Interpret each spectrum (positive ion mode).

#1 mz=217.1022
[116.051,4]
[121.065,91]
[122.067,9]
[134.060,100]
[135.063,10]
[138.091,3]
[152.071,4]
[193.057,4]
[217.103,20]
Tentative formulas, best first: C9H17N2O2S+ (70% of fragment height). tR 2.6 min.

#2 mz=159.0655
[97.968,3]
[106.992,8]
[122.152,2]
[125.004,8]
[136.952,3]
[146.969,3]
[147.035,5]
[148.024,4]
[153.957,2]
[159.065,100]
Ion formula probably C7H11O4+. A better scan would help confirm this. tR 2.4 min.

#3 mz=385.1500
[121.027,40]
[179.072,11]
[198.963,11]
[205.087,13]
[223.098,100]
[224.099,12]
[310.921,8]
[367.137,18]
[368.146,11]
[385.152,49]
Ion formula probably C18H25O9+. tR 2.5 min.
Structure candidates for C18H24O9 [M+H]+, most likely first: COc1cc(C=CC(C)=O)cc(OC)c1OC1OC(CO)C(O)C(O)C1O, p=0.10; other, p=0.90
Peak assignments: 121.027 C7H5O2+; 179.072 C10H11O3+; 205.087 C12H13O3+ (C6H12O6 lost); 223.098 C12H15O4+ (C6H10O5 lost); 367.137 C18H23O8+ (H2O lost); 385.152 precursor

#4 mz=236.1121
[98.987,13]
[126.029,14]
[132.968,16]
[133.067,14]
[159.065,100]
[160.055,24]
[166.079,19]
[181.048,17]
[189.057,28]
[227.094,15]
The ion is C9H18NO6+. A better scan would help confirm this. Much of the strong signal is not assigned to this ion. tR 2.4 min.

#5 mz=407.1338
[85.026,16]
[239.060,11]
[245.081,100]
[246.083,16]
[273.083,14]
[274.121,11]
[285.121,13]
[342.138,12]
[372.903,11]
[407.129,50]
C20H23O9+; most likely C20H22O9 as [M+H]+. No structure assigned. tR 2.4 min.
Structure candidates for C20H22O9 [M+H]+, most likely first: E-Astringin, OCC1OC(Oc2cc(O)cc(C=Cc3ccc(O)c(O)c3)c2)C(O)C(O)C1O, p=0.07; OCC1OC(Oc2ccc(O)cc2C=Cc2ccc(O)c(O)c2)C(O)C(O)C1O, p=0.06; Resveratroloside, OCC1OC(Oc2ccc(C=Cc3cc(O)cc(O)c3)cc2O)C(O)C(O)C1O, p=0.05; other, p=0.82
Peak assignments: 245.081 C14H13O4+ (C6H10O5 lost); 407.129 precursor

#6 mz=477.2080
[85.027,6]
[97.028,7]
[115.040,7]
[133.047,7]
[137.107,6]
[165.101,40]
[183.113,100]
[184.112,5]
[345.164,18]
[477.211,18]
Losses from the precursor: C5H8O4 to 345.164. tR 2.6 min.

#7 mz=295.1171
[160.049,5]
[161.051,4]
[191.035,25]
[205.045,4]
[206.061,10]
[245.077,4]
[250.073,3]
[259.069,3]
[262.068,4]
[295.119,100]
Ion formula probably C15H19O6+. tR 2.4 min.

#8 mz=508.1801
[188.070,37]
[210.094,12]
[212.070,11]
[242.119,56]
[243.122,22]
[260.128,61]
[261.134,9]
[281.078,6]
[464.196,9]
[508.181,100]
C24H30NO11+; most likely C24H29NO11 as [M+H]+. No structure assigned. tR 2.5 min.
Peak assignments: 188.070 C11H10NO2+; 212.070 C13H10NO2+; 242.119 C15H16NO2+; 260.128 C15H18NO3+; 281.078 C17H13O4+; 508.181 precursor

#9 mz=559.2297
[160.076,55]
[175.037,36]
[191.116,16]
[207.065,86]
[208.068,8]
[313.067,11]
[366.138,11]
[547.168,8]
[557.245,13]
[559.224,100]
C28H35N2O10+; most likely C28H34N2O10 as [M+H]+. No structure assigned. A better scan would help confirm this. tR 2.4 min.
Structure candidates for C28H34N2O10 [M+H]+, most likely first: CNCCc1c[nH]c2ccc(OC3OC(COC(=O)C=Cc4cc(OC)c(O)c(OC)c4)C(O)C(O)C3O)cc12 (in silico), p=0.12; other, p=0.88
Peak assignments: 160.076 C10H10NO+; 175.037 C10H7O3+; 191.116 C11H15N2O+; 207.065 C11H11O4+; 313.067 C12H13N2O8+; 366.138 C14H24NO10+ (C14H11N lost); 559.224 precursor

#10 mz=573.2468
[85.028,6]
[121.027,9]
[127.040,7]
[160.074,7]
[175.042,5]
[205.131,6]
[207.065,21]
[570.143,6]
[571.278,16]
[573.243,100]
Ion formula probably C29H37N2O10+. A better scan would help confirm this. tR 2.4 min.
Peak assignments: 85.028 C4H5O2+; 121.027 C7H5O2+; 127.040 C6H7O3+; 160.074 C10H10NO+; 205.131 C12H17N2O+; 207.065 C11H11O4+; 573.243 precursor

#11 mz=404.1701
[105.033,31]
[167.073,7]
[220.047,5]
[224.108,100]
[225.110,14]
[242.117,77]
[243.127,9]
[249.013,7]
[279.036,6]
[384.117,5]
C21H26NO7+; most likely C21H25NO7 as [M+H]+. No structure assigned. tR 2.4 min.
Peak assignments: 105.033 C7H5O+; 220.047 C7H10NO7+ (C14H16 lost); 224.108 C15H14NO+ (C6H12O6 lost); 242.117 C15H16NO2+ (C6H10O5 lost)

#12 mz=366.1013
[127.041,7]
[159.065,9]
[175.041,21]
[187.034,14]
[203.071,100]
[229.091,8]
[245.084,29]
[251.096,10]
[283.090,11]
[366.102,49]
The ion is C17H20NO6S+. A better scan would help confirm this. tR 2.4 min.
Peak assignments: 159.065 C7H11O4+; 175.041 C7H11O3S+ (C10H9NO3 lost); 203.071 C12H11O3+ (C5H9NO3S lost); 245.084 C11H17O4S+ (C6H3NO2 lost); 366.102 precursor

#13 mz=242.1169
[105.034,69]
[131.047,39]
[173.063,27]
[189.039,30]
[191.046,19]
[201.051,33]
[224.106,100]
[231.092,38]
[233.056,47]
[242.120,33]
C15H16NO2+; most likely C15H15NO2 as [M+H]+. No structure assigned. Much of the strong signal is not assigned to this ion. tR 2.4 min.

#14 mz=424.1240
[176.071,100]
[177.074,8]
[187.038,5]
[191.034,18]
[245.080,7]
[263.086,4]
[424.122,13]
C19H22NO10+; most likely C19H21NO10 as [M+H]+. No structure assigned. tR 2.4 min.
Structure candidates for C19H21NO10 [M+H]+, most likely first: Cn1c(=O)cc(OC2OC(COC(=O)CC(=O)O)C(O)C(O)C2O)c2ccccc21 (in silico), p=0.14; other, p=0.86
Peak assignments: 176.071 C10H10NO2+; 187.038 C11H7O3+; 191.034 C10H7O4+; 245.080 C14H13O4+ (C5H9NO6 lost); 424.122 precursor

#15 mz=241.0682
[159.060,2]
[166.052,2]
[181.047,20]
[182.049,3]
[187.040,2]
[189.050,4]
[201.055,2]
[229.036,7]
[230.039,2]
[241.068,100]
Ion formula probably C9H14NaO6+. tR 2.5 min.
Structure candidates for C9H14O6 [M+Na]+, most likely first: triacetin, CC(=O)OCC(COC(C)=O)OC(C)=O, p=0.34; dimethyl 3-acetyloxypentanedioate, COC(=O)CC(CC(=O)OC)OC(C)=O, p=0.03; 4,5-diacetyloxypentanoic acid, CC(=O)OCC(CCC(=O)O)OC(C)=O, p=0.03; other, p=0.60
Peak assignments: 181.047 C7H10NaO4+ (C2H4O2 lost); 241.068 precursor

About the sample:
Organism or sample type: Citrus sinensis
Acquired on: maXis 4G
Preparation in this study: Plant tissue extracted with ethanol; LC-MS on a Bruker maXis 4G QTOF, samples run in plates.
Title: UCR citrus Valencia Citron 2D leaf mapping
